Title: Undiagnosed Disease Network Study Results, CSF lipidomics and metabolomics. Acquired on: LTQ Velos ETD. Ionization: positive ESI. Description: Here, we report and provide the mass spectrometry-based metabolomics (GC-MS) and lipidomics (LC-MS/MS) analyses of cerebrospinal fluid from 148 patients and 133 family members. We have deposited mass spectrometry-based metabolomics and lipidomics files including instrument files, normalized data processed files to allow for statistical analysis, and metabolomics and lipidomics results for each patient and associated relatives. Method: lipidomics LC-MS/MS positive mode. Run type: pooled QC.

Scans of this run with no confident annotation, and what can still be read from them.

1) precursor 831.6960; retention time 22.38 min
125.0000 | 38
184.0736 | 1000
C47H96N2O7P+; most likely C47H95N2O7P as [M+H]+. No structure assigned.
Peak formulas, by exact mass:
  184.0736 C5H15NO4P+

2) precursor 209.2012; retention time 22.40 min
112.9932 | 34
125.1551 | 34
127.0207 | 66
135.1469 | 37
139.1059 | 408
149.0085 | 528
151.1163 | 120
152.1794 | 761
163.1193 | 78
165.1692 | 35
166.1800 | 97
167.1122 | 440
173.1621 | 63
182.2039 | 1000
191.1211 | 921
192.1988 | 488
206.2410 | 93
Composition C13H25N2+; not identified further. This scan alone may not settle the call.

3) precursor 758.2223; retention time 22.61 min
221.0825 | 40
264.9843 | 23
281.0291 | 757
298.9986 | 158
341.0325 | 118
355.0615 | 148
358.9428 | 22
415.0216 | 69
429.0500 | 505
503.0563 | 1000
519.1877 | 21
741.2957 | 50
Reads as siloxane background ion. This scan alone may not settle the call.

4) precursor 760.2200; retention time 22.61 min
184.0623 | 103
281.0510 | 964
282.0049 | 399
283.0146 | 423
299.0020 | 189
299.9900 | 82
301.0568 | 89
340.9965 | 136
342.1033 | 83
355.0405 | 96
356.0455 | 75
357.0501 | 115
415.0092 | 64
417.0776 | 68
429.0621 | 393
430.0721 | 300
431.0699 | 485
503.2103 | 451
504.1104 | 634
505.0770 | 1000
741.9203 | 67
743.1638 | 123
Reads as siloxane background ion. This scan alone may not settle the call.

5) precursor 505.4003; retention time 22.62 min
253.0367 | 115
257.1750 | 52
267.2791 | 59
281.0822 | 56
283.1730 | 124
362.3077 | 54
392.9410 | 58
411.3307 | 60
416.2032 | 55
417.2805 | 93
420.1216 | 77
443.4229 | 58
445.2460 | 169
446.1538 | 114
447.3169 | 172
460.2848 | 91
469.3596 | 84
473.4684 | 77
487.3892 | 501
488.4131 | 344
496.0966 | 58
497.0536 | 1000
Ion formula probably C30H53N2O4+. This scan alone may not settle the call.

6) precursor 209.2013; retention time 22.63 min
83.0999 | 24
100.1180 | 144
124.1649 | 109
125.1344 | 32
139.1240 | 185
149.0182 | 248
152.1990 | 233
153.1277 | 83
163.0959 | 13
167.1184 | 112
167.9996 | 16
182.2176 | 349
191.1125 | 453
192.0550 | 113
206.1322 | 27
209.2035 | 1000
Composition C13H25N2+; not identified further. This scan alone may not settle the call.

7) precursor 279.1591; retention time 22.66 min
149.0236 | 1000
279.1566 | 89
C16H23O4+; most likely C16H22O4 as [M+H]+. No structure assigned.
Ranked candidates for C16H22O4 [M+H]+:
  27% Dibutyl phthalate, CCCCOC(=O)c1ccccc1C(=O)OCCCC
  7% Octyl hydrogen phthalate, CCCCCCCCOC(=O)c1ccccc1C(=O)O
  7% Diisobutyl phthalate, CC(C)COC(=O)c1ccccc1C(=O)OCC(C)C
  59% other
Peak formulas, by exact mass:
  149.0236 C8H5O3+
  279.1566 precursor

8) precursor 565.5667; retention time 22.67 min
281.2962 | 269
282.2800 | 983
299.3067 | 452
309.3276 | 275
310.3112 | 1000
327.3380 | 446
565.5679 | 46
[M+H]+ of C36H72N2O2; probably N-[2-(hexadecanoylamino)ethyl]octadecanamide, CCCCCCCCCCCCCCCCCC(=O)NCCNC(=O)CCCCCCCCCCCCCCC or a near isomer. Likely class: Fatty Acyls.
Ranked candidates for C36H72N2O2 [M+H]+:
  73% N-[2-(hexadecanoylamino)ethyl]octadecanamide, CCCCCCCCCCCCCCCCCC(=O)NCCNC(=O)CCCCCCCCCCCCCCC
  27% other
Peak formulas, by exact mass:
  281.2962 C18H37N2+
  282.2800 C18H36NO+
  299.3067 C18H39N2O+
  309.3276 C20H41N2+
  310.3112 C20H40NO+
  327.3380 C20H43N2O+
  565.5679 precursor

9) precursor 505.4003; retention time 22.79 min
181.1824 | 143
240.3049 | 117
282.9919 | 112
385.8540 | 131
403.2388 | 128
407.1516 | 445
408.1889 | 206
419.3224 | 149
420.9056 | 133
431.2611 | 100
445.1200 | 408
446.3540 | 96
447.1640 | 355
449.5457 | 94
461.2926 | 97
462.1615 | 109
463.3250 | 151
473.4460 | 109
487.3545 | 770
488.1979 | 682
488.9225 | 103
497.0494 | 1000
Ion formula probably C30H53N2O4+. This scan alone may not settle the call.

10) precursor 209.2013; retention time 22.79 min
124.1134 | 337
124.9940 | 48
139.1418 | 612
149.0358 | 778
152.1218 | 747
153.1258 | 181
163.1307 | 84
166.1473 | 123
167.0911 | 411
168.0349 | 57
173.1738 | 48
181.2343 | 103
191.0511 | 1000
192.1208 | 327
Composition C13H25N2+; not identified further. This scan alone may not settle the call.

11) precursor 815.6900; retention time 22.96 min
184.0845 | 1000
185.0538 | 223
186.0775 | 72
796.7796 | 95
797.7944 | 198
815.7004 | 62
Ion formula probably C47H94N2O6P+. What was isolated is the M+2 isotope of that ion.

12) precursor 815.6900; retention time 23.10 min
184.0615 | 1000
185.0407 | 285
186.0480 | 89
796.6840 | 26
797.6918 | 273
Ion formula probably C47H94N2O6P+. What was isolated is the M+2 isotope of that ion.

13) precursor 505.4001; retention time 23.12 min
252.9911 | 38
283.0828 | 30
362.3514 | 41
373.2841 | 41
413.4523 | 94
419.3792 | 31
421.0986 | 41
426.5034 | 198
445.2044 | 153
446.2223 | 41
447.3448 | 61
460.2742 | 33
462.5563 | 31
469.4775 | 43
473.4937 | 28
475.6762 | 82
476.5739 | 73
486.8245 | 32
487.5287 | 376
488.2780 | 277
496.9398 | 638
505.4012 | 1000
Ion formula probably C30H53N2O4+. This scan alone may not settle the call.

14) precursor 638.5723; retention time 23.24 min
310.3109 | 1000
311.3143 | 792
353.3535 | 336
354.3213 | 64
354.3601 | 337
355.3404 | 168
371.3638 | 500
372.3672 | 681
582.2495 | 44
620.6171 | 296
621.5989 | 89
Ion formula probably C39H76NO5+.

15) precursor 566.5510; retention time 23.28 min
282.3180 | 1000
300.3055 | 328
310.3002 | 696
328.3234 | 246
Ion formula probably C36H72NO3+.

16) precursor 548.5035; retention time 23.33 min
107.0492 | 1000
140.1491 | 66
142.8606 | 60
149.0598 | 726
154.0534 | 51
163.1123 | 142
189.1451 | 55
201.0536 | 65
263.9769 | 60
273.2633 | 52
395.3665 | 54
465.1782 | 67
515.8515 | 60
[M+NH4]+ of C35H62O3; probably Irganox 1076, CCCCCCCCCCCCCCCCCCOC(=O)CCc1cc(C(C)(C)C)c(O)c(C(C)(C)C)c1 or a near isomer. Likely class: Fatty Acyls.
Ranked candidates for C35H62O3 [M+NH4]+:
  76% Irganox 1076, CCCCCCCCCCCCCCCCCCOC(=O)CCc1cc(C(C)(C)C)c(O)c(C(C)(C)C)c1
  24% other
Peak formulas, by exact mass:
  107.0492 C7H7O+
  149.0598 C9H9O2+
  163.1123 C11H15O+

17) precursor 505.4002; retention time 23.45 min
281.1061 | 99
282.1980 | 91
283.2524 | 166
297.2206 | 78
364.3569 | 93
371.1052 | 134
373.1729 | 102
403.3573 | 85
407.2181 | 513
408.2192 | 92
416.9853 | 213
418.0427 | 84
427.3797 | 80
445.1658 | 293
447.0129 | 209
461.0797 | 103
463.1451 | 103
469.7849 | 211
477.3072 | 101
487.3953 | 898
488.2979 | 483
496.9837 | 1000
Ion formula probably C30H53N2O4+. This scan alone may not settle the call.

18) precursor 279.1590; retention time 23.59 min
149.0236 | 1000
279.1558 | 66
C16H23O4+; most likely C16H22O4 as [M+H]+. No structure assigned.
Ranked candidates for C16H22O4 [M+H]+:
  27% Dibutyl phthalate, CCCCOC(=O)c1ccccc1C(=O)OCCCC
  6% Octyl hydrogen phthalate, CCCCCCCCOC(=O)c1ccccc1C(=O)O
  6% Diisobutyl phthalate, CC(C)COC(=O)c1ccccc1C(=O)OCC(C)C
  61% other
Peak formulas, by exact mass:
  149.0236 C8H5O3+

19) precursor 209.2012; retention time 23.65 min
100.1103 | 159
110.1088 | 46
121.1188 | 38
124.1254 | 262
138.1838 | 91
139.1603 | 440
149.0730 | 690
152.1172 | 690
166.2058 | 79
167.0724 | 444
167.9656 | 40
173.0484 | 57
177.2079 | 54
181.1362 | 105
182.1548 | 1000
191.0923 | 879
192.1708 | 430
Composition C13H25N2+; not identified further. This scan alone may not settle the call.

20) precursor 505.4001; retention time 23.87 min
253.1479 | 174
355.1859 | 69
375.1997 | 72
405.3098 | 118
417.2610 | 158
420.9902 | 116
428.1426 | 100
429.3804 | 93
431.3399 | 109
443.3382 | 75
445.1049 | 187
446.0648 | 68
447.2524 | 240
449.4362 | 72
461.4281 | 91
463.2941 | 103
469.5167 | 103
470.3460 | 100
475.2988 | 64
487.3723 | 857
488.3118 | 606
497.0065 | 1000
Ion formula probably C30H53N2O4+. This scan alone may not settle the call.

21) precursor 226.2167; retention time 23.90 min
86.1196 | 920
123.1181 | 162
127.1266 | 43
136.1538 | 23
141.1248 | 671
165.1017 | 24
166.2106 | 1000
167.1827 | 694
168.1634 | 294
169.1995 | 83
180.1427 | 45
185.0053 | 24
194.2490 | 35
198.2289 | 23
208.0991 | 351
Composition C14H28NO+; not identified further. This scan alone may not settle the call.

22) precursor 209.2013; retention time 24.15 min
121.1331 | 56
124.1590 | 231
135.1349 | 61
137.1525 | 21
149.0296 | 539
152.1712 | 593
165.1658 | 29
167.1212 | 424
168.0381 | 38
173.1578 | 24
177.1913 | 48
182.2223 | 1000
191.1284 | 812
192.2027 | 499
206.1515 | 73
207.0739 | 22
Composition C13H25N2+; not identified further. This scan alone may not settle the call. Some main peaks are unassigned, so the spectrum may be mixed.
